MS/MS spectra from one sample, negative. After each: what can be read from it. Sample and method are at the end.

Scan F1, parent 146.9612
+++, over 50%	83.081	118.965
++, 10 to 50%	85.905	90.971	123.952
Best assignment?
Reads as inorganic or metal-containing ion. (p = 0.65). Elutes at 34 s. CE 35.

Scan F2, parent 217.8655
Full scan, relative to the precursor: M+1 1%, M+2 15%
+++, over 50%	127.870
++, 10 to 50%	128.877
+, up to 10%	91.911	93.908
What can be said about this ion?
Reads as inorganic or metal-containing ion. (p = 0.80). Elutes at 27 s. CE 35.

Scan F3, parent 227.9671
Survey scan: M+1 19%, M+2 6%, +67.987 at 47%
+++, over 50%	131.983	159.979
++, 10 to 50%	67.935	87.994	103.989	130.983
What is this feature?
Reads as inorganic or metal-containing ion. (p = 0.80). Elutes at 36 s. CE 35.

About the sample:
Species: Homo sapiens
MS platform: Thermo Fusion Tribrid Orbitrap
Treatment: after FMT-AID
Material: colon biopsy
Clinical group: ulcerative colitis
Sample metadata: chromatography: Reversed phase; ACQUITY UPLC CSH C18 (100 x 1 mm, 1.7 um); sample source: Biopsy; factor: Post-FMT
Dataset: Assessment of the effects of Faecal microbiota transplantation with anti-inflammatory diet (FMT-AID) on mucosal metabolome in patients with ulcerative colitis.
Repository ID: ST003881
